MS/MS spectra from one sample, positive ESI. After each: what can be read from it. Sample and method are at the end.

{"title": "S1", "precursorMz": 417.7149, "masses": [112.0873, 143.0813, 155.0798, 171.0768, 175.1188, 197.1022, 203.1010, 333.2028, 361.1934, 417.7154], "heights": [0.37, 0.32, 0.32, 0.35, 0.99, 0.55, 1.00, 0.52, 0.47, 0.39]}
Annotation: By mass alone: 143.0813 C6H11N2O2+. Retention time: 165 s.

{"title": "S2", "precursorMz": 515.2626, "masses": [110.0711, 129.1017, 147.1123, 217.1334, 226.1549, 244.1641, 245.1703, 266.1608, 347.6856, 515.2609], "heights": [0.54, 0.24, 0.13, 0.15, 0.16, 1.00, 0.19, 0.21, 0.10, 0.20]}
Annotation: By mass alone: 147.1123 C6H15N2O2+, 110.0711 C5H8N3+. Retention time: 150 s.

{"title": "S3", "precursorMz": 582.2875, "masses": [155.0822, 171.0758, 187.1066, 244.1648, 268.1281, 357.1746, 414.2358, 454.2280, 455.2321, 582.2877], "heights": [0.15, 0.12, 0.44, 0.13, 0.15, 0.44, 0.24, 1.00, 0.25, 0.14], "assignment": ["C7H11N2O2+", "C7H11N2O3+", "C8H15N2O3+", "C11H22N3O3+", "C12H18N3O4+", "", "", "C20H32N5O7+ loss of C5H8N2O2", "", "precursor"]}
Annotation: Likely formula C25H39N7O9 ([M+H]+, ion C25H40N7O9+). Retention time: 150 s.
Possible structures for C25H39N7O9 [M+H]+ (probability): 0.16 CC(N)C(=O)NCC(=O)N1CCCC1C(=O)N1CC(O)CC1C(=O)NCC(=O)N1CCCC1C(=O)NC(C)C(=O)O (in silico) | 0.84 other

{"title": "S4", "precursorMz": 242.1856, "masses": [112.0751, 113.0350, 113.1073, 141.1015, 152.1437, 197.1633, 198.1665, 225.1590, 226.1631, 242.1867], "heights": [0.23, 0.12, 0.20, 0.51, 0.37, 0.53, 0.11, 1.00, 0.18, 0.13], "assignment": ["C6H10NO+ loss of C6H14N2O", "C4H5N2O2+ loss of C8H19N", "C6H13N2+ loss of C6H11NO2", "C7H13N2O+ loss of C5H11NO", "C10H18N+ loss of C2H6N2O2", "", "", "C12H21N2O2+ loss of NH3", "", "precursor"]}
Annotation: Likely formula C12H23N3O2 ([M+H]+, ion C12H24N3O2+). Retention time: 142 s.
Possible structures for C12H23N3O2 [M+H]+ (probability): 0.25 3-(4-aminobutyl)-6-(2-methylpropyl)piperazine-2,5-dione, CC(C)CC1NC(=O)C(CCCCN)NC1=O | 0.06 3-(4-aminobutyl)-6-[(2S)-butan-2-yl]piperazine-2,5-dione, CCC(C)C1NC(=O)C(CCCCN)NC1=O (in silico) | 0.69 other

{"title": "S5", "precursorMz": 501.2664, "masses": [143.0799, 145.0972, 171.0760, 173.0908, 185.0934, 187.1075, 188.1044, 198.0871, 216.0976, 297.1543], "heights": [0.17, 0.12, 0.16, 0.13, 0.11, 0.91, 0.47, 1.00, 0.42, 0.18], "assignment": ["", "C6H13N2O2+", "C7H11N2O3+", "C7H13N2O3+", "C11H11N3+•", "C8H15N2O3+", "", "C8H12N3O3+", "C8H14N3O4+", ""]}
Annotation: Best ion formula, uncertain: C21H37N6O8+. Retention time: 169 s.

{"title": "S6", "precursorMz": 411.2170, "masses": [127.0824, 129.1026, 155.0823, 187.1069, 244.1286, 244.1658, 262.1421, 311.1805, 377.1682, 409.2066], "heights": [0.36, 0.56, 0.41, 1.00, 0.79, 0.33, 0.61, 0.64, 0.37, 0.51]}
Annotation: By mass alone: 129.1026 C6H13N2O+. Retention time: 124 s.

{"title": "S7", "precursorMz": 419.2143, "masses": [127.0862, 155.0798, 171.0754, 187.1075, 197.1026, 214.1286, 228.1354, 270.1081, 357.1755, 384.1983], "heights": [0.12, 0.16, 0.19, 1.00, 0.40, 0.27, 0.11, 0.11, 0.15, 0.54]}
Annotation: By mass alone: 171.0754 C7H11N2O3+. Retention time: 132 s.

{"title": "S8", "precursorMz": 181.0969, "masses": [98.0597, 115.0540, 125.0709, 130.0651, 131.0685, 142.0650, 153.1022, 154.0997, 170.0549, 181.0965], "heights": [0.03, 0.10, 0.54, 0.20, 0.03, 0.04, 0.14, 0.04, 0.03, 1.00], "assignment": ["C5H8NO+ loss of C4H5NO", "", "C6H9N2O+ loss of C3H4O", "", "", "", "C8H13N2O+ loss of CO", "", "", "precursor"]}
Annotation: Best ion formula, uncertain: C9H13N2O2+. Retention time: 174 s.

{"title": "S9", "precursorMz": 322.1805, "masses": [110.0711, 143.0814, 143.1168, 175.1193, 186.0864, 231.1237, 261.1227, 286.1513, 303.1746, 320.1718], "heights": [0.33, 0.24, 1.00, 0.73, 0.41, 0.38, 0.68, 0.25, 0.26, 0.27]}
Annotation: By mass alone: 143.0814 C6H11N2O2+. Retention time: 112 s.

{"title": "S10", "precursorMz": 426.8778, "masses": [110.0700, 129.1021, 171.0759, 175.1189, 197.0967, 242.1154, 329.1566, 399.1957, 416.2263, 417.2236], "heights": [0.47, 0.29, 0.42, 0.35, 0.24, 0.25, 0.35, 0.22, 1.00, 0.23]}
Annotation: By mass alone: 171.0759 C7H11N2O3+, 129.1021 C6H13N2O+. Retention time: 164 s.

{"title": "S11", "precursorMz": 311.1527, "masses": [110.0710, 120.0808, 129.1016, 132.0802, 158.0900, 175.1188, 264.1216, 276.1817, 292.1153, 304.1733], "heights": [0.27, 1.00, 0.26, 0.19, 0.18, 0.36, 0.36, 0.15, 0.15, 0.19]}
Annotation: By mass alone: 132.0802 C9H10N+, 120.0808 C8H10N+, 110.0710 C5H8N3+. Retention time: 171 s.

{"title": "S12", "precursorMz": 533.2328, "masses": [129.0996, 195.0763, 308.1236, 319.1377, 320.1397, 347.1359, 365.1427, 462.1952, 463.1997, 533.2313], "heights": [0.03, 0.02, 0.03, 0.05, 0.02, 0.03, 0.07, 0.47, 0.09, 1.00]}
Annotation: Likely CC(NC(=O)C1CCCN1C(=O)CNC(=O)C1CC(O)CN1C(=O)C1CCCN1C(=O)CN)C(=O)O or a close isomer (C22H34N6O8, [M+Na]+). Retention time: 113 s.
Possible structures for C22H34N6O8 [M+Na]+ (probability): 0.72 CC(NC(=O)C1CCCN1C(=O)CNC(=O)C1CC(O)CN1C(=O)C1CCCN1C(=O)CN)C(=O)O | 0.28 other

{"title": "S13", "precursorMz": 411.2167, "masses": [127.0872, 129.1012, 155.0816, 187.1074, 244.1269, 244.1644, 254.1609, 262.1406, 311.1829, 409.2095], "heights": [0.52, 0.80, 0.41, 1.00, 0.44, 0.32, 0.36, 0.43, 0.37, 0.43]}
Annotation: Unassigned. Retention time: 125 s.

{"title": "S14", "precursorMz": 644.3358, "masses": [171.0762, 175.1172, 269.1234, 300.1170, 344.1548, 457.2019, 458.2050, 474.2253, 488.1943, 644.3341], "heights": [0.09, 0.17, 0.04, 0.10, 0.04, 0.33, 0.07, 0.09, 0.05, 1.00], "assignment": ["C7H11N2O3+", "", "", "", "", "C18H29N6O8+ loss of C8H17N3O2", "", "C13H32N9O10+ loss of C13H14", "C17H28N8O9+•", "precursor"]}
Annotation: Likely formula C26H45N9O10 ([M+H]+, ion C26H46N9O10+). Retention time: 140 s.

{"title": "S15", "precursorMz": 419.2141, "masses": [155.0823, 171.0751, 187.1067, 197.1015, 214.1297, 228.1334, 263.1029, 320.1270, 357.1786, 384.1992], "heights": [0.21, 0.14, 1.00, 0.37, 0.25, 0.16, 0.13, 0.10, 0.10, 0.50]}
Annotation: Unknown. Retention time: 124 s.

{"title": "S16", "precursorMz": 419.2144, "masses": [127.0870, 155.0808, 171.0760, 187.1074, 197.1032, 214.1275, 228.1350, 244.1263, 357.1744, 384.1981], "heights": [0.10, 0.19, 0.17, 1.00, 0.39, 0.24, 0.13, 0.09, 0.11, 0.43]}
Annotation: By mass alone: 171.0760 C7H11N2O3+, 127.0870 C6H11N2O+. Retention time: 130 s.

{"title": "S17", "precursorMz": 612.2985, "masses": [155.0824, 171.0751, 187.1071, 244.1286, 268.1299, 357.1771, 426.2007, 454.2294, 455.2360, 612.2982], "heights": [0.10, 0.09, 0.28, 0.16, 0.16, 0.38, 0.10, 1.00, 0.18, 0.14], "assignment": ["", "C7H11N2O3+", "C8H15N2O3+", "C10H18N3O4+", "", "C15H25N4O6+", "C23H28N3O5+ loss of C3H14N4O5", "C20H32N5O7+ loss of C6H10N2O3", "", "precursor"]}
Annotation: Best ion formula, uncertain: C26H42N7O10+. Retention time: 160 s.

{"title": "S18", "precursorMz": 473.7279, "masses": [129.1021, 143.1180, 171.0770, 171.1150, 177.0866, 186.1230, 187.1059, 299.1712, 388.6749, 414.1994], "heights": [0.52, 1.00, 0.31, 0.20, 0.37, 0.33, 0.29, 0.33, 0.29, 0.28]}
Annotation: By mass alone: 143.1180 C7H15N2O+, 129.1021 C6H13N2O+. Retention time: 119 s.

{"title": "S19", "precursorMz": 272.1599, "masses": [110.0714, 127.0870, 129.1032, 130.0492, 155.0845, 169.0577, 215.1391, 231.1230, 249.1336, 260.1122], "heights": [1.00, 0.63, 0.17, 0.14, 0.20, 0.15, 0.78, 0.82, 0.36, 0.16], "assignment": ["C5H8N3+ loss of C7H14O4", "C6H11N2O+ loss of C6H11NO3", "", "C5H8NO3+ loss of C7H14N2O", "", "", "C10H19N2O3+ loss of C2H3NO", "", "", ""]}
Annotation: Likely formula C12H21N3O4 ([M+H]+, ion C12H22N3O4+). Retention time: 117 s.
Possible structures for C12H21N3O4 [M+H]+ (probability): 0.29 Gly-Pro-Val, CC(C)C(NC(=O)C1CCCN1C(=O)CN)C(=O)O | 0.71 other

{"title": "S20", "precursorMz": 385.2077, "masses": [110.0713, 143.0814, 155.0818, 171.0767, 211.1524, 215.1389, 231.1219, 272.1625, 274.1871, 385.2079], "heights": [0.24, 0.13, 0.19, 0.18, 0.13, 1.00, 0.15, 0.28, 0.12, 0.23], "assignment": ["C5H8N3+", "C6H11N2O2+", "C7H11N2O2+", "C7H11N2O3+", "", "C10H19N2O3+ loss of C7H10N2O3", "C11H19O5+ loss of C6H10N4O", "", "", "precursor"]}
Annotation: Best ion formula, uncertain: C17H29N4O6+. Retention time: 166 s.

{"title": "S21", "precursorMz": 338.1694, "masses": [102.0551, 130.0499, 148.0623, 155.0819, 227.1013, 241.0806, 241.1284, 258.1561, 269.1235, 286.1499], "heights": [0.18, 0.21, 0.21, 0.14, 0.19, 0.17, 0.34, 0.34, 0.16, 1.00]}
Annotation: By mass alone: 130.0499 C5H8NO3+, 102.0551 C4H8NO2+. Retention time: 132 s.

{"title": "S22", "precursorMz": 155.0813, "masses": [96.0429, 98.0614, 99.0933, 110.0581, 112.0764, 125.0365, 127.0860, 128.0885, 153.0651, 155.0815], "heights": [0.01, 0.07, 0.12, 0.02, 0.01, 0.02, 0.35, 0.03, 0.04, 1.00], "assignment": ["", "", "", "", "C6H10NO+ loss of HNCO", "", "C6H11N2O+ loss of CO", "", "", "precursor"]}
Annotation: [M+H]+ of C7H10N2O2; a weak lead is Cyclo-prolylglycine, O=C1NCC(=O)N2CCCC12 or something close to it. Class: Carboxylic acids and derivatives. A better scan would help confirm this. Retention time: 127 s.
Possible structures for C7H10N2O2 [M+H]+ (probability): 0.63 Cyclo-prolylglycine, O=C1NCC(=O)N2CCCC12 | 0.16 1-prop-2-enylpiperazine-2,5-dione, C=CCN1CC(=O)NCC1=O | 0.04 4-prop-2-enylpiperazine-2,6-dione, C=CCN1CC(=O)NC(=O)C1 | 0.17 other

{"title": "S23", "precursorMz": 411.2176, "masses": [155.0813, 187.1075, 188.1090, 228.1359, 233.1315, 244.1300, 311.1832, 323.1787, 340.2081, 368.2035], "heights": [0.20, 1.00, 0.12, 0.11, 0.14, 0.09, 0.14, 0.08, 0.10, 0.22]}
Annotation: By mass alone: 155.0813 C7H11N2O2+. Retention time: 140 s.

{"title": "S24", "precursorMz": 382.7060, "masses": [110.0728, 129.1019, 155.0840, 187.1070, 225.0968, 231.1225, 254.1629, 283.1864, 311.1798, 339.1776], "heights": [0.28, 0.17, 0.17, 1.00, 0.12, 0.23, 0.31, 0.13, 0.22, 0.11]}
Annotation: Unknown. Retention time: 123 s.

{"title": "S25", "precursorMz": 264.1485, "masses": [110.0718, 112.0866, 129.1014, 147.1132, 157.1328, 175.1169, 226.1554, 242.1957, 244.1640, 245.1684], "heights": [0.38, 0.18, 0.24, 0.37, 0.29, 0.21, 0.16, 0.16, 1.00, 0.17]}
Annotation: By mass alone: 112.0866 C5H10N3+. Retention time: 123 s.

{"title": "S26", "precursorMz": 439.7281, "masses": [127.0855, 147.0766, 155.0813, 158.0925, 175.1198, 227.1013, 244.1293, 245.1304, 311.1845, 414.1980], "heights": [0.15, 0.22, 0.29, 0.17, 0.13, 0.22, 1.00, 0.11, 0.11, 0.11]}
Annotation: By mass alone: 155.0813 C7H11N2O2+. Retention time: 123 s.

{"title": "S27", "precursorMz": 526.2608, "masses": [110.0719, 187.0713, 209.1032, 227.1126, 228.1159, 244.1667, 341.2165, 437.2120, 508.2501, 526.2599], "heights": [0.63, 0.13, 0.17, 1.00, 0.11, 0.20, 0.27, 0.13, 0.12, 0.17], "assignment": ["C5H8N3+", "", "C9H13N4O2+", "", "", "", "", "C19H29N6O6+ loss of C3H7NO2", "C22H34N7O7+ loss of H2O", "precursor"]}
Annotation: [M+H]+ of C22H35N7O8; a weak lead is CC(C)CC(NC(=O)CNC(=O)C(N)CCC(=O)O)C(=O)NC(Cc1cnc[nH]1)C(=O)NC(C)C(=O)O or something close to it. Class: Polypeptides. Retention time: 156 s.
Possible structures for C22H35N7O8 [M+H]+ (probability): 0.24 CC(C)CC(NC(=O)CNC(=O)C(N)CCC(=O)O)C(=O)NC(Cc1cnc[nH]1)C(=O)NC(C)C(=O)O | 0.03 CCC(C)C(NC(=O)CNC(=O)C(N)CCC(=O)O)C(=O)NC(Cc1cnc[nH]1)C(=O)NC(C)C(=O)O (in silico) | 0.73 other

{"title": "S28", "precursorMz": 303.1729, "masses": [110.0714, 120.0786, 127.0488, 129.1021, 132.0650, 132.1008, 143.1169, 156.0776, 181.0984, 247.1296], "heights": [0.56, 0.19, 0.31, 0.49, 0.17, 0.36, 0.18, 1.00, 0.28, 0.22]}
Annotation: By mass alone: 132.0650 C5H10NO3+, 129.1021 C6H13N2O+. Retention time: 166 s.

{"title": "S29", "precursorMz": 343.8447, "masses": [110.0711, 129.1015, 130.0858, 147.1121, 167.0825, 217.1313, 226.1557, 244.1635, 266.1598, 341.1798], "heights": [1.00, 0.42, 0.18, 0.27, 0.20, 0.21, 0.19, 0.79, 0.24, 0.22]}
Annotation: Unassigned. Retention time: 145 s.

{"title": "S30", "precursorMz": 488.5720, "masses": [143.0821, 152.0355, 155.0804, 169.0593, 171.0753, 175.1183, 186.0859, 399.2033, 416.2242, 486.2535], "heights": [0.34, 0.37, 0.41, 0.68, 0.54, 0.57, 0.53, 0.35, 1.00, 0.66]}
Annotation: By mass alone: 171.0753 C7H11N2O3+. Retention time: 134 s.

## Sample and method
Organism or sample type: Cutibacterium acnes
Mass spectrometer: maXis
Method: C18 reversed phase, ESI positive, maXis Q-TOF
Strain: KPA171202
Setting: anaerobic culture
Material: culture supernatant XAD16 extract
Medium: BHI liquid medium
Treatment: monoculture
Project: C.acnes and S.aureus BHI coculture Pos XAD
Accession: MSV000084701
